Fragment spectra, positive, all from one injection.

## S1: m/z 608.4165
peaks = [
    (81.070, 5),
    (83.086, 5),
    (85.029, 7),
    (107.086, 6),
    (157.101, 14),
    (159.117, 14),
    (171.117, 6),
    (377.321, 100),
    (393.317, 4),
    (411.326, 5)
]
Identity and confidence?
Likely formula C34H54O8 ([M+NH4]+, ion C34H58NO8+). Much of the strong signal is not assigned to this ion. tR 361 s.

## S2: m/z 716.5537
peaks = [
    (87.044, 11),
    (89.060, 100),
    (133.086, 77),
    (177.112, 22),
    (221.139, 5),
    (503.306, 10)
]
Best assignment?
Fragment formulas: 177.112 C8H17O4+, 133.086 C6H13O3+, 89.060 C4H9O2+. Likely formula C36H74O12 ([M+NH4]+, ion C36H78NO12+). Class: Organooxygen compounds. tR 386 s.
Chance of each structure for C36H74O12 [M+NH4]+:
CCCCCCCCCCCCCCOCCOCCOCCOCCOCCOCCOCCOCCOCCOCCOCCO: 46%
not listed: 54%

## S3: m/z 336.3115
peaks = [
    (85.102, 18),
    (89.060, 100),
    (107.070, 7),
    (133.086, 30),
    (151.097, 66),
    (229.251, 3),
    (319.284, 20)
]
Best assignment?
Losses from the precursor: NH3 to 319.284. Assigned ions: 319.284 C18H39O4+, 151.097 C6H15O4+. Tentatively Triethylene Glycol Monododecyl Ether, CCCCCCCCCCCCOCCOCCOCCO or a related isomer (C18H38O4, [M+NH4]+). Class: Organooxygen compounds. tR 353 s.
Chance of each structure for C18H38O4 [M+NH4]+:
Triethylene Glycol Monododecyl Ether, CCCCCCCCCCCCOCCOCCOCCO: 62%
2-[2-[2-(10-methylundecoxy)ethoxy]ethoxy]ethanol, CC(C)CCCCCCCCCOCCOCCOCCO: 6%
2-[2-[2-(3-methylundecoxy)ethoxy]ethoxy]ethanol, CCCCCCCCC(C)CCOCCOCCOCCO: 5%
2-[2-[2-(9-methylundecoxy)ethoxy]ethoxy]ethanol, CCC(C)CCCCCCCCOCCOCCOCCO: 4%
2-[2-[2-(5-methylundecoxy)ethoxy]ethoxy]ethanol, CCCCCCC(C)CCCCOCCOCCOCCO: 3%
not listed: 20%

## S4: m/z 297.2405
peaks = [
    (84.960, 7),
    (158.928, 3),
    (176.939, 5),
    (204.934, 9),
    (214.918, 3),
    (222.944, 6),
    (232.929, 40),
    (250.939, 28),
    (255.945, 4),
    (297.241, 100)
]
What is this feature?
Reads as inorganic or metal-containing ion. tR 355 s.

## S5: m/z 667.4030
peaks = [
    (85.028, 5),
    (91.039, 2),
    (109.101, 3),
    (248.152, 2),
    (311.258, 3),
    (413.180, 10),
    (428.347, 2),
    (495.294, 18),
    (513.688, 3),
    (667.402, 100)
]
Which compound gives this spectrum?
By mass alone: 109.101 C8H13+, 91.039 C3H7O3+, 85.028 C4H5O2+. No formula scored well. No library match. tR 373 s.

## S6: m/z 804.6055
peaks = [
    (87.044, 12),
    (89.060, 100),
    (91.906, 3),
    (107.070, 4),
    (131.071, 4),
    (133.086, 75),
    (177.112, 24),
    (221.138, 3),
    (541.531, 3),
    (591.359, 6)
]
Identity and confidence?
Tentative composition C40H86NO14+. Class: Organooxygen compounds. tR 381 s.
Chance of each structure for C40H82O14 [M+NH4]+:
CCCCCCCCCCCCCCOCCOCCOCCOCCOCCOCCOCCOCCOCCOCCOCCOCCOCCO: 42%
not listed: 58%

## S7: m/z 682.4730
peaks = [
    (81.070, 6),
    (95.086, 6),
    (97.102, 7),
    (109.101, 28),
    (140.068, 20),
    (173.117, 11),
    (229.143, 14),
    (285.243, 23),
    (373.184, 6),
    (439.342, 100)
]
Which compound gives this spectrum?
By mass alone: 173.117 C9H17O3+, 109.101 C8H13+, 97.102 C7H13+, 95.086 C7H11+, 81.070 C6H9+. Ranked ion formulas (unconfirmed): C38H68NO7S+ (90% of fragment height). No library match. tR 391 s.

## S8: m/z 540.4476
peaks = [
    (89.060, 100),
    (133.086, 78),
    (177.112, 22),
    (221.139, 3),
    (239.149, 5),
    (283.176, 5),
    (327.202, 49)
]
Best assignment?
Fragment formulas: 327.202 C14H31O8+, 283.176 C12H27O7+. Tentatively CCCCCCCCCCCCCCOCCOCCOCCOCCOCCOCCOCCO or a related isomer (C28H58O8, [M+NH4]+). Class: Organooxygen compounds. tR 398 s.
Chance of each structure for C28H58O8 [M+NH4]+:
CCCCCCCCCCCCCCOCCOCCOCCOCCOCCOCCOCCO: 61%
not listed: 39%

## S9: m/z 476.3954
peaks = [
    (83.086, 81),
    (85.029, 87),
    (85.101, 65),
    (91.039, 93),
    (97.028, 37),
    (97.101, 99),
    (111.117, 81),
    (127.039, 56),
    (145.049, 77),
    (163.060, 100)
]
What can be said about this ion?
Tentative composition C26H54NO6+. tR 391 s.

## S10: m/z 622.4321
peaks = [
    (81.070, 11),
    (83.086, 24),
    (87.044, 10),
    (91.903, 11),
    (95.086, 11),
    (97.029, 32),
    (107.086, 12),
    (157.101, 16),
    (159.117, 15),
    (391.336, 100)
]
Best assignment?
By mass alone: 159.117 C12H15+, 157.101 C12H13+, 107.086 C8H11+, 97.029 C5H5O2+, 83.086 C6H11+. No formula scored well. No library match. tR 392 s.

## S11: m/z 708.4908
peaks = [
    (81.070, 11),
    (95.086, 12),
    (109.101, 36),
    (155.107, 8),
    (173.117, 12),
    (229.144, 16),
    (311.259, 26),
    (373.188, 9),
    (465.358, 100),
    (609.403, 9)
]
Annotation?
By mass alone: 173.117 C9H17O3+, 155.107 C9H15O2+, 109.101 C8H13+, 95.086 C7H11+, 81.070 C6H9+. No formula scored well. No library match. tR 406 s.

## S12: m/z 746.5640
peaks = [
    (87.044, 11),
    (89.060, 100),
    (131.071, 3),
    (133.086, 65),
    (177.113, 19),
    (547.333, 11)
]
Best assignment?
Fragments: 133.086 C6H13O3+, 89.060 C4H9O2+. Tentative composition C37H80NO13+. Class: Organooxygen compounds. tR 354 s.
Chance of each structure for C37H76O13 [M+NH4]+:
CCCCCCCCCCCCCOCCOCCOCCOCCOCCOCCOCCOCCOCCOCCOCCOCCO: 16%
CCCCCCCCCCCC(C)OCCOCCOCCOCCOCCOCCOCCOCCOCCOCCOCCOCCO (in silico): 6%
not listed: 78%

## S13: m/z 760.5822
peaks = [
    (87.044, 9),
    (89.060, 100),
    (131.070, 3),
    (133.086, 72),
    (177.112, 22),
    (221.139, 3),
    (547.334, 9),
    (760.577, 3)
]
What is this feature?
Likely formula C38H78O13 ([M+NH4]+, ion C38H82NO13+). Class: Organooxygen compounds. tR 384 s.
Chance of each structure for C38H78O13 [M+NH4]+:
CCCCCCCCCCCCCCOCCOCCOCCOCCOCCOCCOCCOCCOCCOCCOCCOCCO: 36%
CCCCCCCCCCCCC(C)OCCOCCOCCOCCOCCOCCOCCOCCOCCOCCOCCOCCO (in silico): 3%
not listed: 61%

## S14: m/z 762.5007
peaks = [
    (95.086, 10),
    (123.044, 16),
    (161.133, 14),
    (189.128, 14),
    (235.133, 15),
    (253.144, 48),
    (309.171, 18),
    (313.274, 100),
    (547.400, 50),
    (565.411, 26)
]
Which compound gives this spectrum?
By mass alone: 161.133 C12H17+, 123.044 C7H7O2+, 95.086 C7H11+. No formula scored well. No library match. tR 389 s.

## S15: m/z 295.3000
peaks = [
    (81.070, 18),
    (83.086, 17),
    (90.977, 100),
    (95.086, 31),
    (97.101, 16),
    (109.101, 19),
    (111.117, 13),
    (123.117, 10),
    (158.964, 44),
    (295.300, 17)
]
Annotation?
Tentative composition C20H39O+. Another ion of the same compound would help confirm this. Much of the strong signal is not assigned to this ion. tR 384 s.

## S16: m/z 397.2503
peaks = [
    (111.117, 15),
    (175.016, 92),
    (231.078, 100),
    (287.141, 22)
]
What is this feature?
Tentative composition C27H34NaO+. Another ion of the same compound would help confirm this. tR 378 s.

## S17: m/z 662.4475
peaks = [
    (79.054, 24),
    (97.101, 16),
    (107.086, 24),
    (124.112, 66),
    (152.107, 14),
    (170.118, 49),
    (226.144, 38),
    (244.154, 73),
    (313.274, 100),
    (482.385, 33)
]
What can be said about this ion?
Losses from the precursor: C6H12O6 to 482.385. Ranked ion formulas (unconfirmed): C34H64NO11+ (93% of fragment height). If C34H64NO11+: assigned ions: 313.274 C19H37O3+, 244.154 C12H22NO4+, 170.118 C9H16NO2+. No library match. tR 380 s.

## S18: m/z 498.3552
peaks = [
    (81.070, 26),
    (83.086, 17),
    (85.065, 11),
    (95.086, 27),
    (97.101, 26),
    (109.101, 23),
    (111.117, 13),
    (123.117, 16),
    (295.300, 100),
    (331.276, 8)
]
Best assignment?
By mass alone: 109.101 C8H13+, 97.101 C7H13+, 95.086 C7H11+, 83.086 C6H11+, 81.070 C6H9+. No formula scored well. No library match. tR 382 s.

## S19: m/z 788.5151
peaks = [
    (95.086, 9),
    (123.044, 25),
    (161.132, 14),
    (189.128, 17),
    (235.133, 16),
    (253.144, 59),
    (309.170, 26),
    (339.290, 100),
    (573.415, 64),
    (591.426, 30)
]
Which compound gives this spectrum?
By mass alone: 161.132 C12H17+, 123.044 C7H7O2+, 95.086 C7H11+. No formula scored well. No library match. tR 398 s.

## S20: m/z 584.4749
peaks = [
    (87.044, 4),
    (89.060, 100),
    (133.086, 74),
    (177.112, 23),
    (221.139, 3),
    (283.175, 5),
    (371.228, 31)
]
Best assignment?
Fragments: 371.228 C16H35O9+, 177.112 C8H17O4+, 133.086 C6H13O3+, 89.060 C4H9O2+. Tentatively CCCCCCCCCCCCCCOCCOCCOCCOCCOCCOCCOCCOCCO or a related isomer (C30H62O9, [M+NH4]+). Class: Organooxygen compounds. tR 395 s.
Chance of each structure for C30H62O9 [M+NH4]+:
CCCCCCCCCCCCCCOCCOCCOCCOCCOCCOCCOCCOCCO: 60%
not listed: 40%

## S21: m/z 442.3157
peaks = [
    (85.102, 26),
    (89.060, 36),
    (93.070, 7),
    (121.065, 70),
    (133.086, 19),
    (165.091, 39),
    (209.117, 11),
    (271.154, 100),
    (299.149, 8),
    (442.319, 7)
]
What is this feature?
Assigned ions: 271.154 C14H23O5+, 165.091 C10H13O2+, 121.065 C8H9O+. Likely formula C24H40O6 ([M+NH4]+, ion C24H44NO6+). tR 385 s.

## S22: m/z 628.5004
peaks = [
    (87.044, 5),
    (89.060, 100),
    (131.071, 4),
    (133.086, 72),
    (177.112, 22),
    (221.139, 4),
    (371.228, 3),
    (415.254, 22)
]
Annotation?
Tentatively CCCCCCCCCCCCCCOCCOCCOCCOCCOCCOCCOCCOCCOCCO or a related isomer (C32H66O10, [M+NH4]+). Class: Organooxygen compounds. tR 393 s.
Chance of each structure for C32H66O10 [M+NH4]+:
CCCCCCCCCCCCCCOCCOCCOCCOCCOCCOCCOCCOCCOCCO: 66%
not listed: 34%

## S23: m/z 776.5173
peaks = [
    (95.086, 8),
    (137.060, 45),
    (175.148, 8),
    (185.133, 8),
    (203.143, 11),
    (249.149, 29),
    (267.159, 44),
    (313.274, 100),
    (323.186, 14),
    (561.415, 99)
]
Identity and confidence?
By mass alone: 95.086 C7H11+. No formula scored well. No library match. tR 407 s.

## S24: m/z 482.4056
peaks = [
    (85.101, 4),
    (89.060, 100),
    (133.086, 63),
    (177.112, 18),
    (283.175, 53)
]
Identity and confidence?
Main product ions: 283.175 C12H27O7+, 85.101 C6H13+. Likely formula C25H52O7 ([M+NH4]+, ion C25H56NO7+). Class: Organooxygen compounds. tR 366 s.
Chance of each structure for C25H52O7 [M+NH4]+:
CCCCCCCCCCCCCOCCOCCOCCOCCOCCOCCO: 27%
CCCCCCCCCCCC(C)OCCOCCOCCOCCOCCOCCO (in silico): 8%
not listed: 65%

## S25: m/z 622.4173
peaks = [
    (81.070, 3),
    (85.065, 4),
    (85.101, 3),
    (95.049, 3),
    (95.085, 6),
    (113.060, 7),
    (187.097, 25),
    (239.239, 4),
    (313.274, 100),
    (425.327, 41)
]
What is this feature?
By mass alone: 113.060 C6H9O2+, 95.085 C7H11+. Ranked ion formulas (unconfirmed): C31H60NO11+ (84% of fragment height). The first would be C31H56O11 as [M+NH4]+. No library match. tR 359 s.

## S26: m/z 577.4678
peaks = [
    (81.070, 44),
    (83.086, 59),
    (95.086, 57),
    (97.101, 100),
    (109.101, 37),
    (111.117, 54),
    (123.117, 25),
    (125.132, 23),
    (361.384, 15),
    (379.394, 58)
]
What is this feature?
Tentatively CC(O)CCCCCCCCCCCCCCCCCCCCCC(O)CCOC1OC(CO)C(O)C(O)C1O or a related isomer (C32H64O8, [M+H]+). Class: Fatty Acyls. tR 367 s.
Chance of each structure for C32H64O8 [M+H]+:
CC(O)CCCCCCCCCCCCCCCCCCCCCC(O)CCOC1OC(CO)C(O)C(O)C1O: 66%
not listed: 34%

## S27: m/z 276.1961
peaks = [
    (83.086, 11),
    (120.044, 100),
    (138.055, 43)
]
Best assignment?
Fragment formulas: 138.055 C7H8NO2+, 120.044 C7H6NO+, 83.086 C6H11+. [M+H]+ of C17H25NO2; best candidate, uncertain: Menthyl anthranilate, CC1CCC(C(C)C)C(OC(=O)c2ccccc2N)C1. Class: Prenol lipids. tR 402 s.
Chance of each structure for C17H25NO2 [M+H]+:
Menthyl anthranilate, CC1CCC(C(C)C)C(OC(=O)c2ccccc2N)C1: 69%
Citronellyl anthranilate, CC(C)=CCCC(C)CCOC(=O)c1ccccc1N: 15%
not listed: 16%

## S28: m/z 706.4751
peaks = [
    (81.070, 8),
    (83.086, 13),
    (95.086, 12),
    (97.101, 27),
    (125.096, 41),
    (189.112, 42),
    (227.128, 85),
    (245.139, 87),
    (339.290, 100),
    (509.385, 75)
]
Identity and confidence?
Ranked ion formulas (unconfirmed): C36H68NO12+ (88% of fragment height). The first would be C36H64O12 as [M+NH4]+. If C36H68NO12+: fragment formulas: 339.290 C21H39O3+, 245.139 C12H21O5+. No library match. tR 374 s.

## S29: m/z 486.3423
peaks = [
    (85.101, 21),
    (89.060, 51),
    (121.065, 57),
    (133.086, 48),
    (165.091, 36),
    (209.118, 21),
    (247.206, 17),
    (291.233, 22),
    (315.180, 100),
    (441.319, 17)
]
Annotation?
Assigned ions: 315.180 C16H27O6+, 165.091 C10H13O2+, 121.065 C8H9O+, 85.101 C6H13+. Likely formula C26H44O7 ([M+NH4]+, ion C26H48NO7+). tR 381 s.
Chance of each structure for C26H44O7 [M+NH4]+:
CCCCCCCCCc1ccc(OCCOCCOCCOCCOCCC(=O)O)cc1: 13%
not listed: 87%

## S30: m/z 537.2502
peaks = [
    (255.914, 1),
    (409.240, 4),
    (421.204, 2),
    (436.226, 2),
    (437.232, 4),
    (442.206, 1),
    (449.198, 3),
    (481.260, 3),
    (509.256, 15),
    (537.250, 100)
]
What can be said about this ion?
Losses from the precursor: CO to 509.256. Tentative composition C32H33N4O4+. tR 395 s.

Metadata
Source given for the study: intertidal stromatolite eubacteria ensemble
MS platform: Q Exactive
Preparation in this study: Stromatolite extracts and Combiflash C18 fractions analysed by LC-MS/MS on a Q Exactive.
Setting: intertidal pool
Project: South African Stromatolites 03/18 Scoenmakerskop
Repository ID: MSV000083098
